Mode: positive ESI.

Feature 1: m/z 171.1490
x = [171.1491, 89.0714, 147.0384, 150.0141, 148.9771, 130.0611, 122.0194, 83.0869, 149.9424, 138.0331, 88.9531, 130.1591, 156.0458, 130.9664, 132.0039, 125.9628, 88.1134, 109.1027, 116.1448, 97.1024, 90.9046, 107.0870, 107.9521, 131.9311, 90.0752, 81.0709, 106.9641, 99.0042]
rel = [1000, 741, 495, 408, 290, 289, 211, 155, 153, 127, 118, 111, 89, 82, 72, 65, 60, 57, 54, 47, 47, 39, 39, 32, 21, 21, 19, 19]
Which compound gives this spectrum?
Tentative composition C9H19N2O+. Much of the strong signal is not assigned to this ion. It comes off at 4.8 min.

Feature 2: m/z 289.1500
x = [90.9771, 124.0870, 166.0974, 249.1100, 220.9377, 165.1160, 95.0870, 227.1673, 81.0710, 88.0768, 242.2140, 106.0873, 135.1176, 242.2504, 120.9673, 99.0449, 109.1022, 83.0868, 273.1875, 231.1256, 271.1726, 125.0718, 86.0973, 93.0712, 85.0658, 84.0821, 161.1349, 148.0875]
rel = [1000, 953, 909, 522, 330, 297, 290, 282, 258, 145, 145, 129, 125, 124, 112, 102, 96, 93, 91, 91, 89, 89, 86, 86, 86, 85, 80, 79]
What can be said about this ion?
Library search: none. No confident formula. Small ions: 109.1022 C8H13+, 106.0873 C4H12NO2+, 95.0870 C7H11+, 93.0712 C7H9+, 88.0768 C4H10NO+, 86.0973 C5H12N+, 85.0658 C5H9O+, 84.0821 C5H10N+, 83.0868 C6H11+, 81.0710 C6H9+. It comes off at 4.8 min.

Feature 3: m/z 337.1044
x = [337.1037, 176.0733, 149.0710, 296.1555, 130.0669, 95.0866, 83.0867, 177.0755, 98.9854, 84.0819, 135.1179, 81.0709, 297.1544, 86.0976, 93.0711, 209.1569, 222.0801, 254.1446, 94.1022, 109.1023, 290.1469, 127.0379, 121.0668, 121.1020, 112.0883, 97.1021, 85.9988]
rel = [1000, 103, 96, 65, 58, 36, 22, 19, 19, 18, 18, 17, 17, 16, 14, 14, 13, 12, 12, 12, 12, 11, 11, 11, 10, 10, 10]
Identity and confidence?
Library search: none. No confident formula. Small ions: 135.1179 C10H15+, 121.1020 C9H13+, 109.1023 C8H13+, 97.1021 C7H13+, 95.0866 C7H11+, 93.0711 C7H9+, 86.0976 C5H12N+, 84.0819 C5H10N+, 83.0867 C6H11+, 81.0709 C6H9+. It comes off at 4.8 min.

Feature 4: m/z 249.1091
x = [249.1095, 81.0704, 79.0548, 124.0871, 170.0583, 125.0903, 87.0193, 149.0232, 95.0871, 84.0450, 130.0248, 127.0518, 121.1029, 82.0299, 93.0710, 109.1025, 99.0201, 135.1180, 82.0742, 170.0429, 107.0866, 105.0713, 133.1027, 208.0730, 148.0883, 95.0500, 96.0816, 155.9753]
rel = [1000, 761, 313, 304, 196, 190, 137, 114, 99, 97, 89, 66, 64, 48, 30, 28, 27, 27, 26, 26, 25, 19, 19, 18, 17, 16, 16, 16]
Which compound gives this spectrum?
Ion C12H18NaO4+, likely [M+Na]+ of C12H18O4; structure open. This ion alone may not settle the call. It comes off at 4.8 min.
Assigned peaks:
- m/z 79.0548 C6H7+
- m/z 81.0704 C6H9+
- m/z 95.0871 C7H11+
- m/z 249.1095 C12H18NaO4+ (precursor)

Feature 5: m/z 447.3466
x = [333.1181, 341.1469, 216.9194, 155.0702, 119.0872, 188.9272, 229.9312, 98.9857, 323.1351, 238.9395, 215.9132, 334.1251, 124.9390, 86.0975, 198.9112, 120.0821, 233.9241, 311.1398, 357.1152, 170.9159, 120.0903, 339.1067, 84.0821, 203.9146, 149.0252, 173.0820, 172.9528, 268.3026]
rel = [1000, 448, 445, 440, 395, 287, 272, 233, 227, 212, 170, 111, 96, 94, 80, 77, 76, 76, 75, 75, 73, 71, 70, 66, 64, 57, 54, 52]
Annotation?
Tentative composition C28H47O4+. Much of the strong signal is not assigned to this ion. It comes off at 4.8 min.

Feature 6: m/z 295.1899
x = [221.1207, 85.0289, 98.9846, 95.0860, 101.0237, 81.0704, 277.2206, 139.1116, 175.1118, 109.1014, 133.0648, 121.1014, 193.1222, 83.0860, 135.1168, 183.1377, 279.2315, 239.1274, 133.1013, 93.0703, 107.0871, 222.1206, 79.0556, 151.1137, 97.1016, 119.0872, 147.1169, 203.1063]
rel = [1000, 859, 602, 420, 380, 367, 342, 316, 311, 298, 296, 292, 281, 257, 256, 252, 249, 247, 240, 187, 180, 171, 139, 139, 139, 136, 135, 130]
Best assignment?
The ion is C17H27O4+. It comes off at 4.8 min.
Assigned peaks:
- m/z 79.0556 C6H7+
- m/z 81.0704 C6H9+
- m/z 83.0860 C6H11+
- m/z 85.0289 C4H5O2+
- m/z 93.0703 C7H9+
- m/z 95.0860 C7H11+
- m/z 97.1016 C7H13+
- m/z 101.0237 C4H5O3+
- m/z 107.0871 C8H11+
- m/z 109.1014 C8H13+
- m/z 121.1014 C9H13+
- m/z 133.0648 C9H9O+
- m/z 133.1013 C10H13+
- m/z 135.1168 C10H15+
- m/z 139.1116 C9H15O+
- m/z 147.1169 C11H15+
- m/z 175.1118 C12H15O+
- m/z 183.1377 C11H19O2+
- m/z 193.1222 C12H17O2+
- m/z 239.1274 C13H19O4+ loss of C4H8

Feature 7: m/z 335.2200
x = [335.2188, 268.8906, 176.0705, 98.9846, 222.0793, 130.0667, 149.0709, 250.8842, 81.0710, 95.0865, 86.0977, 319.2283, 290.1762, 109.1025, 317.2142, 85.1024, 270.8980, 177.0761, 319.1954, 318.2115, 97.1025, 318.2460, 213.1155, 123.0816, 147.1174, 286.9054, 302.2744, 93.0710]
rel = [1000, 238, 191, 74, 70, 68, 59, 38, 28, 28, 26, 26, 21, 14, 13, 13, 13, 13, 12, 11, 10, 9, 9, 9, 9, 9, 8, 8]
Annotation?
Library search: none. No confident formula. Small ions: 130.0667 C9H8N+, 109.1025 C8H13+, 95.0865 C7H11+, 86.0977 C5H12N+, 85.1024 C6H13+, 81.0710 C6H9+. It comes off at 4.9 min.

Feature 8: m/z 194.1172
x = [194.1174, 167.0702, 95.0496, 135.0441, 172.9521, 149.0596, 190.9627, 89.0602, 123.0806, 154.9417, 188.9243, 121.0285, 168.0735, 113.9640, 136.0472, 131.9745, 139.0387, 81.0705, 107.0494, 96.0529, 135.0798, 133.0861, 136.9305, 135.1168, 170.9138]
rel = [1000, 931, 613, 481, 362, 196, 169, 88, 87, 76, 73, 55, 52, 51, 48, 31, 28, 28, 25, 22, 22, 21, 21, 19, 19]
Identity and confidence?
The ion is C11H16NO2+. It comes off at 4.9 min.

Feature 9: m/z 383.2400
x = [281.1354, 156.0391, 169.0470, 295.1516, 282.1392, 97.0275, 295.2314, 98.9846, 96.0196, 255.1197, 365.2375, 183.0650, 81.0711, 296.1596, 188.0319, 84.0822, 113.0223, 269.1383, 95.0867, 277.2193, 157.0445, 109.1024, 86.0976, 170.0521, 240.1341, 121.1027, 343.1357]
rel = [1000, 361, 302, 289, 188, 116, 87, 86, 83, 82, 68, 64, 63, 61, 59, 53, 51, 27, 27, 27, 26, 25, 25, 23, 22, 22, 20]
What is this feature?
Tentative composition C19H36NaO6+. This ion alone may not settle the call. It comes off at 4.9 min.
Assigned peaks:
- m/z 81.0711 C6H9+
- m/z 113.0223 C3H6NaO3+
- m/z 169.0470 C6H10NaO4+
- m/z 183.0650 C9H11O4+
- m/z 255.1197 C11H20NaO5+
- m/z 281.1354 C13H22NaO5+
- m/z 295.1516 C14H24NaO5+ loss of C5H12O

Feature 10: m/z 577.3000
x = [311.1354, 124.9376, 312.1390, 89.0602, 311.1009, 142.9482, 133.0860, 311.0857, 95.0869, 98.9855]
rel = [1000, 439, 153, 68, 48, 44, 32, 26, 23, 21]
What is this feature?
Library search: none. Candidate ion formulas, none certain: C32H49O5S2+ (90% of fragment height). Small ions: 89.0602 C4H9O2+. It comes off at 4.9 min.

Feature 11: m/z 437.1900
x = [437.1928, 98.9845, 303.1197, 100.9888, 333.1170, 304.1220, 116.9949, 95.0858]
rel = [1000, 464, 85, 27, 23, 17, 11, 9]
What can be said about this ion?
Tentative composition C24H30NaO6+. A better scan would help confirm this. It comes off at 5.0 min.
Assigned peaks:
- m/z 303.1197 C15H20NaO5+
- m/z 437.1928 C24H30NaO6+ (precursor)
Structure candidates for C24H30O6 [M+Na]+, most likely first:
- Dimethyldibenzylidene sorbitol, Cc1ccc(C2OC3COC(c4ccc(C)c(C)c4)OC3C(C(O)CO)O2)cc1C: 0.13
- CCc1ccc(C2OC3COC(c4ccc(CC)cc4)OC3C(C(O)CO)O2)cc1: 0.03
- Cc1ccc(C2OC3COC(c4ccc(C)cc4C)OC3C(C(O)CO)O2)c(C)c1: 0.03
- not listed: 0.81

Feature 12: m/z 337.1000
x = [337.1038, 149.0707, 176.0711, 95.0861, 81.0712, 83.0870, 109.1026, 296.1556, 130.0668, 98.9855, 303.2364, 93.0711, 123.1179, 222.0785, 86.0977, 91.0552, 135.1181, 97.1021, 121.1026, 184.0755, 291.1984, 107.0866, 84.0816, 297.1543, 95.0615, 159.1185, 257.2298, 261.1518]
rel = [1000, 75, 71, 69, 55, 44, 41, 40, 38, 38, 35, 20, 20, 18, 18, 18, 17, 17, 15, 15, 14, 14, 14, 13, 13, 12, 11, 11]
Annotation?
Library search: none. Candidate ion formulas, none certain: C19H17N2O2S+ (80% of fragment height). Small ions: 135.1181 C10H15+, 130.0668 C9H8N+, 123.1179 C9H15+, 121.1026 C9H13+, 109.1026 C8H13+, 107.0866 C8H11+, 97.1021 C7H13+, 95.0861 C7H11+, 95.0615 C5H7N2+, 93.0711 C7H9+, 91.0552 C7H7+, 86.0977 C5H12N+, 84.0816 C5H10N+, 83.0870 C6H11+, 81.0712 C6H9+. It comes off at 5.0 min.

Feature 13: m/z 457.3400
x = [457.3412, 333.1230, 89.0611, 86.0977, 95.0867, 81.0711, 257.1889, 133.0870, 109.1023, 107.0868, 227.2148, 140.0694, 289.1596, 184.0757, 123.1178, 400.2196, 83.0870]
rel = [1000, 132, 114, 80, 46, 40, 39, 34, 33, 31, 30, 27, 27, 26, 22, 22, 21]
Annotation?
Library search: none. No confident formula. Small ions: 133.0870 C6H13O3+, 123.1178 C9H15+, 109.1023 C8H13+, 107.0868 C8H11+, 95.0867 C7H11+, 89.0611 C4H9O2+, 86.0977 C5H12N+, 83.0870 C6H11+, 81.0711 C6H9+. It comes off at 5.0 min.

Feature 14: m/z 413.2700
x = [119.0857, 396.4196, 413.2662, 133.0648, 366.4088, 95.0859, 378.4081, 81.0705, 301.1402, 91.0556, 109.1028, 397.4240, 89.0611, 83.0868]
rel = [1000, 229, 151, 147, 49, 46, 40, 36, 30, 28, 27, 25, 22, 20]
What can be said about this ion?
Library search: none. Candidate ion formulas, none certain: C26H37O4+ (70% of fragment height); C23H41O4S+ (70% of fragment height). Small ions: 119.0857 C9H11+. It comes off at 5.0 min.

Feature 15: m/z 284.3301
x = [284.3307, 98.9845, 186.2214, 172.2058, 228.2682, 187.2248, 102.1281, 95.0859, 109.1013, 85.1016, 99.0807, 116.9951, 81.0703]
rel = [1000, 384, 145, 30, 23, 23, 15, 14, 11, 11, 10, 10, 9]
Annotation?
Tentative composition C19H42N+. It comes off at 5.0 min.

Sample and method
MS platform: Q Exactive
Run type: blank
Title: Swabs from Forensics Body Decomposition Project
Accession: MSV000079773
